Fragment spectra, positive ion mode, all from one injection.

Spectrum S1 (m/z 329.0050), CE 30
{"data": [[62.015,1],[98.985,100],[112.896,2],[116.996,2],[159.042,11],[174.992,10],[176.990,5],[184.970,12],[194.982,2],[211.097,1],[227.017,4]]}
Ranked ion formulas (unconfirmed): C9H10N2NaO8S+ 0.09. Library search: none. RT = 40.9 min

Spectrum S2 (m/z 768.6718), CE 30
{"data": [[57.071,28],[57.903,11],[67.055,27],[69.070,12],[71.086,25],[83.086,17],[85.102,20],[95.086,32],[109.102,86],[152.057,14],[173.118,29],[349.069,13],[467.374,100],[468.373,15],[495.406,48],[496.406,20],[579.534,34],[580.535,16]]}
Best ion formula, uncertain: C46H90NO7+. RT = 41.4 min.
Peak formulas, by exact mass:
  495.406: C30H55O5+
  467.374: C28H51O5+
  173.118: C9H17O3+
  109.102: C8H13+
  95.086: C7H11+
  85.102: C6H13+
  83.086: C6H11+
  71.086: C5H11+
  69.070: C5H9+
  67.055: C5H7+
  57.071: C4H9+

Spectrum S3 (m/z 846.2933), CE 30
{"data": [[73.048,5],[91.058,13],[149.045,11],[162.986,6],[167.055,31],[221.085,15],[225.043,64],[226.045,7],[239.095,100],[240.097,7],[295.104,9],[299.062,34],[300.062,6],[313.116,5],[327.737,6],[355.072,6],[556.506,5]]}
Likely siloxane background ion. RT = 41.0 min

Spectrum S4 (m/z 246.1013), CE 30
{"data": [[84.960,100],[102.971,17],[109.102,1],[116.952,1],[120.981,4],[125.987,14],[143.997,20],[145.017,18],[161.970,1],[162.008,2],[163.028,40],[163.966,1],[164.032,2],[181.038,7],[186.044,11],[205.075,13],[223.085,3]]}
Probably not a sample metabolite as such: calcium adduct ion, CaC9H20NO4+. RT = 41.7 min

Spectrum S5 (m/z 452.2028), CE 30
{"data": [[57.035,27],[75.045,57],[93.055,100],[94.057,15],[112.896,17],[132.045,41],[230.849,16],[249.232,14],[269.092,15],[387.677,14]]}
Ion C21H30N3O8+, likely [M+NH4]+ of C21H26N2O8; structure open. A better scan would help confirm this. RT = 41.1 min.
Chance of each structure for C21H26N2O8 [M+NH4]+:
  O=C(Nc1ccc(Cc2ccc(NC(=O)OCC(O)CO)cc2)cc1)OCC(O)CO (in silico) 0.17
  O=C(Nc1ccc(Cc2ccc(NC(=O)OC(CO)CO)cc2)cc1)OC(CO)CO 0.05
  none of these 0.78
Peak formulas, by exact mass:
  132.045: C8H6NO+
  93.055: C3H9O3+
  75.045: C3H7O2+
  57.035: C3H5O+

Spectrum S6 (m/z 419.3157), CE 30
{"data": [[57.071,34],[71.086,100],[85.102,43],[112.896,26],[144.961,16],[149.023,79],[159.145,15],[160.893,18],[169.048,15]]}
Ion C26H43O4+, likely [M+H]+ of C26H42O4; structure open. RT = 41.4 min.
Chance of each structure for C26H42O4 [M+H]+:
  Diisononyl phthalate, CC(C)CCCCCCOC(=O)c1ccccc1C(=O)OCCCCCCC(C)C 0.30
  Bis(3,5,5-trimethylhexyl) phthalate, CC(CCOC(=O)c1ccccc1C(=O)OCCC(C)CC(C)(C)C)CC(C)(C)C 0.05
  bis(2,4-dimethylheptyl) benzene-1,2-dicarboxylate, CCCC(C)CC(C)COC(=O)c1ccccc1C(=O)OCC(C)CC(C)CCC 0.03
  none of these 0.62
Peak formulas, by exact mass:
  149.023: C8H5O3+
  85.102: C6H13+
  71.086: C5H11+
  57.071: C4H9+

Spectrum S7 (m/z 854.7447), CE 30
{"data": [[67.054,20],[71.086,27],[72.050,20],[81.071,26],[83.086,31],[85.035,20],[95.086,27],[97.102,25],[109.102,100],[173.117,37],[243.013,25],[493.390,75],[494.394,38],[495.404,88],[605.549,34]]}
No formula scored well. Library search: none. RT = 41.4 min

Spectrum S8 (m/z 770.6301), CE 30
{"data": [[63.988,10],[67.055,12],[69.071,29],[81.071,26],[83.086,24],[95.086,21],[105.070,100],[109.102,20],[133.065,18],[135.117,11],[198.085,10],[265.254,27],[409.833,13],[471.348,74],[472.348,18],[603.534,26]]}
Best ion formula, uncertain: C48H84NO6+. RT = 42.0 min.
Peak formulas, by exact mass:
  471.348: C30H47O4+
  265.254: C18H33O+
  135.117: C10H15+
  133.065: C9H9O+
  109.102: C8H13+
  105.070: C8H9+
  95.086: C7H11+
  83.086: C6H11+
  81.071: C6H9+
  69.071: C5H9+
  67.055: C5H7+

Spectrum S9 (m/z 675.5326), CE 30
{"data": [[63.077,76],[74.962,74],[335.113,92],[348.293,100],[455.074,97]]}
Ion formula C40H76KO5+; adduct and structure open. This ion alone may not settle the call. Much of the strong signal is not assigned to this ion. RT = 40.9 min

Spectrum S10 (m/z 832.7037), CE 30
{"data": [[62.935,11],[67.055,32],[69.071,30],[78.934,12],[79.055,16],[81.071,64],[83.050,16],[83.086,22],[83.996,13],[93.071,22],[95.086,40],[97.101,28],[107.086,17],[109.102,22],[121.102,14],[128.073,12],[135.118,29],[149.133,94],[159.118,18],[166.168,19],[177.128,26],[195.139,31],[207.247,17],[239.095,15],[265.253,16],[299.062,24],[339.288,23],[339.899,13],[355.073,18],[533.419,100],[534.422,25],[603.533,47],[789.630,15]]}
No formula scored well. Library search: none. RT = 41.1 min

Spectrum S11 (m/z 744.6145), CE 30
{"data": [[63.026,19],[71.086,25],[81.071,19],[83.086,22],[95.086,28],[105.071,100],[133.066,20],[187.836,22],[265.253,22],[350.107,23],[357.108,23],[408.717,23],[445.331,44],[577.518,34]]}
Best ion formula, uncertain: C46H82NO6+. RT = 41.9 min.
Peak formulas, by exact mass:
  445.331: C28H45O4+
  265.253: C18H33O+
  133.066: C9H9O+
  105.071: C8H9+
  95.086: C7H11+
  83.086: C6H11+
  81.071: C6H9+
  71.086: C5H11+

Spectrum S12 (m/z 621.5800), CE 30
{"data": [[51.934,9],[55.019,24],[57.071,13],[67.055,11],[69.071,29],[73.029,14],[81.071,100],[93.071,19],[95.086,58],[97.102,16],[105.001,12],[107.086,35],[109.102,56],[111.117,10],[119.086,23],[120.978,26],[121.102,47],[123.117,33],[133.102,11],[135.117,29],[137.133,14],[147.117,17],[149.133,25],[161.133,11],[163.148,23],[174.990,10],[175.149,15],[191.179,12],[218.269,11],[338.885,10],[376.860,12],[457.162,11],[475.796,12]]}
Best ion formula, uncertain: C43H74NO+. The selected precursor is its M+1 isotope peak. RT = 40.9 min

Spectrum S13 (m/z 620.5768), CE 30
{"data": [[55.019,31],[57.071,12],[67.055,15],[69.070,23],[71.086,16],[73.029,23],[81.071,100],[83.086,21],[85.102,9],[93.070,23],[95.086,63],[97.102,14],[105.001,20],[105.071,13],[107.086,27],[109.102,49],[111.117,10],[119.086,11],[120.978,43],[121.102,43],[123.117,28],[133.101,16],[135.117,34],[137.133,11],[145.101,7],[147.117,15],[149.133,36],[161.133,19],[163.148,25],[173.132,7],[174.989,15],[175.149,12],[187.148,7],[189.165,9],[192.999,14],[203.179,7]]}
Best ion formula, uncertain: C43H74NO+. RT = 40.9 min.
Peak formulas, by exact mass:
  189.165: C14H21+
  187.148: C14H19+
  175.149: C13H19+
  163.148: C12H19+
  161.133: C12H17+
  149.133: C11H17+
  147.117: C11H15+
  145.101: C11H13+
  137.133: C10H17+
  135.117: C10H15+
  133.101: C10H13+
  123.117: C9H15+
  121.102: C9H13+
  119.086: C9H11+
  111.117: C8H15+
  109.102: C8H13+
  107.086: C8H11+
  105.071: C8H9+
  97.102: C7H13+
  95.086: C7H11+
  93.070: C7H9+
  85.102: C6H13+
  83.086: C6H11+
  81.071: C6H9+
  71.086: C5H11+
  69.070: C5H9+
  67.055: C5H7+
  57.071: C4H9+
  55.019: C3H3O+

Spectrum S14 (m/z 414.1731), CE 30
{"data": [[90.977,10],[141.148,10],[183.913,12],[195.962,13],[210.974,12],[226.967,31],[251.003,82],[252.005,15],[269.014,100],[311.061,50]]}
Probably not a sample metabolite as such: iron adduct ion, FeC16H38O6S+. RT = 42.0 min

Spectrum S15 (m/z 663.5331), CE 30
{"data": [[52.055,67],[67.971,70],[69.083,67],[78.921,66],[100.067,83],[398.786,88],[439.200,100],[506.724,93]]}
Ion formula C39H76KO5+; adduct and structure open. This ion alone may not settle the call. Much of the strong signal is not assigned to this ion. RT = 41.8 min

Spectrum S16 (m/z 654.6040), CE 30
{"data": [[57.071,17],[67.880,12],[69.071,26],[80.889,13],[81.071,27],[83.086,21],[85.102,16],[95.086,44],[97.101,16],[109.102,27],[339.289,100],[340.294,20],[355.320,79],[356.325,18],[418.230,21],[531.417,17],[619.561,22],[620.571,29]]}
Ion formula C40H80NO5+; adduct and structure open. RT = 40.9 min

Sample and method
Species named by the depositors: Reticulitermes speratus
MS platform: Q Exactive
This injection: sex: female; tissue: Secondary queen midgut content; organism: Reticulitermes speratus; isolate: SQMC_MT552
